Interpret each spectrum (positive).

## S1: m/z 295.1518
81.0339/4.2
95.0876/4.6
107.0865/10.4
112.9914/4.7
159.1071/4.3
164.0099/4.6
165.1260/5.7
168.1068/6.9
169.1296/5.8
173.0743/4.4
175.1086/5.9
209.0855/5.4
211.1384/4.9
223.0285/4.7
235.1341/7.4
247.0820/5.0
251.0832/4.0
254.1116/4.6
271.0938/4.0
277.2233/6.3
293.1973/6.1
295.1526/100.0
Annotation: Fragments with one fitting formula: 107.0865 C8H11+, 81.0339 C5H5O+. Formula: undetermined. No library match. RT 4.4 min.

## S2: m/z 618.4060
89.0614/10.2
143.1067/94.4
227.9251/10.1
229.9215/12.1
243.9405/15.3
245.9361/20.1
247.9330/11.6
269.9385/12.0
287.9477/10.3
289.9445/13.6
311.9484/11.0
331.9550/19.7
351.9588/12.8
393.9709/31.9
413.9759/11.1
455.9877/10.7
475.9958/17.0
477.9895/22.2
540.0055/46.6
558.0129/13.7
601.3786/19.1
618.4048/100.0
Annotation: C28H60NO13+; most likely C28H56O13 as [M+NH4]+. No structure assigned. RT 4.4 min.

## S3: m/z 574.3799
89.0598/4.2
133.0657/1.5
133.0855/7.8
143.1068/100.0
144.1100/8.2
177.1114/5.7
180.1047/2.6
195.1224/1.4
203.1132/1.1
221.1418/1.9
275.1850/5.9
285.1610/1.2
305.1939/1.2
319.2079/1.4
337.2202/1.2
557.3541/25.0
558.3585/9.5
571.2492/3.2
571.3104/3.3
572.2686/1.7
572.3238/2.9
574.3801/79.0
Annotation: Tentatively CCCCCC(=O)OCCOCCOCCOCCOCCOCCOCCOCCOCCOCCO (C26H52O12, [M+NH4]+). Class: Fatty Acyls. RT 4.3 min.
Candidates for C26H52O12 [M+NH4]+, with the chance of each: CCCCCC(=O)OCCOCCOCCOCCOCCOCCOCCOCCOCCOCCO: 0.70; CCC(C)(C)C(=O)OCCOCCOCCOCCOCCOCCOCCOCCOCCOCCO: 0.04; none of these: 0.26
Peaks: 574.3801 C26H56NO12+ precursor; 557.3541 C26H53O12+ (NH3 lost); 275.1850 C14H27O5+; 143.1068 C8H15O2+; 133.0855 C6H13O3+; 89.0598 C4H9O2+

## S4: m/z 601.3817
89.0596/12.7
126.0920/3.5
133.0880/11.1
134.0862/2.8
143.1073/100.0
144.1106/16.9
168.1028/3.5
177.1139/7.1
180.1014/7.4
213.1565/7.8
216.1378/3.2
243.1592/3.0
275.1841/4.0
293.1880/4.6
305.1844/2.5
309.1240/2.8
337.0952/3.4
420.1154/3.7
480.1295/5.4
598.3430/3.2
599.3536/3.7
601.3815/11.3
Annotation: Tentative composition C28H57O13+. A better scan would help confirm this. RT 4.4 min.
Peaks: 601.3815 C28H57O13+ precursor; 143.1073 C8H15O2+; 89.0596 C4H9O2+

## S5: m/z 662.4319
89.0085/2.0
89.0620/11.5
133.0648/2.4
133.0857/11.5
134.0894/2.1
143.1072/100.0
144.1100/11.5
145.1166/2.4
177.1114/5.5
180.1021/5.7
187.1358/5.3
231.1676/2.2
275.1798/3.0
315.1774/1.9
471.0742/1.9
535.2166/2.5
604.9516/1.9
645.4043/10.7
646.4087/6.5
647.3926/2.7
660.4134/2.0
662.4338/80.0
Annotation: Composition C30H64NO14+; not identified further. A better scan would help confirm this. RT 4.4 min.
Peaks: 662.4338 C30H64NO14+ precursor; 645.4043 C30H61O14+ (NH3 lost); 180.1021 C10H14NO2+; 143.1072 C8H15O2+; 133.0857 C6H13O3+

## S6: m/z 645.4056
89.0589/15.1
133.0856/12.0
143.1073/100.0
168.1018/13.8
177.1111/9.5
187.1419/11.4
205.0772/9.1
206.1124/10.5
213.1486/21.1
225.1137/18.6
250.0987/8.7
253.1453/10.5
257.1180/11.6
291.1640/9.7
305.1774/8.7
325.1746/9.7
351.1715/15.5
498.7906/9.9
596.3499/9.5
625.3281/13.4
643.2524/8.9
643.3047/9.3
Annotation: Composition C30H61O14+; not identified further. A better scan would help confirm this. RT 4.4 min.
Peaks: 257.1180 C16H17O3+; 253.1453 C14H21O4+; 225.1137 C12H17O4+; 213.1486 C12H21O3+; 143.1073 C8H15O2+; 133.0856 C6H13O3+; 89.0589 C4H9O2+

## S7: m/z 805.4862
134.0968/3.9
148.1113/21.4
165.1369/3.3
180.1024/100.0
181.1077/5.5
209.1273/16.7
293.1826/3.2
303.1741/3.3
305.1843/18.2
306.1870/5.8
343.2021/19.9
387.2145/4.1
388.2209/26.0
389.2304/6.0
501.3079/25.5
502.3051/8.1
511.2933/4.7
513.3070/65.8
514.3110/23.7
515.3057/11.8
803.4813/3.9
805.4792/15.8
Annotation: Tentative composition C48H69O10+. A better scan would help confirm this. Much of the strong signal is not assigned to this ion. RT 4.4 min.

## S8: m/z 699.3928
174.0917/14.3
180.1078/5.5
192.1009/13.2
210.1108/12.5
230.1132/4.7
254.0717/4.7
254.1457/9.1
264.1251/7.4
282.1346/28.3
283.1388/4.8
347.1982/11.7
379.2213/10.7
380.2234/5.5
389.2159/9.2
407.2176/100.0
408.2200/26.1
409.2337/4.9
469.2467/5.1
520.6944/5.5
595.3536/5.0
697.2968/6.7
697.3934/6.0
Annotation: Formula: undetermined. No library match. RT 4.4 min.

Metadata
Organism: Homo sapiens
Mass spectrometer: maXis
Study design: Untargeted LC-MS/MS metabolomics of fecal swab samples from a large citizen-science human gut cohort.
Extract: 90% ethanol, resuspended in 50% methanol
Clinical group: unhealthy (not otherwise specified)
Material: feces
Study: AmericanGut3K dataset
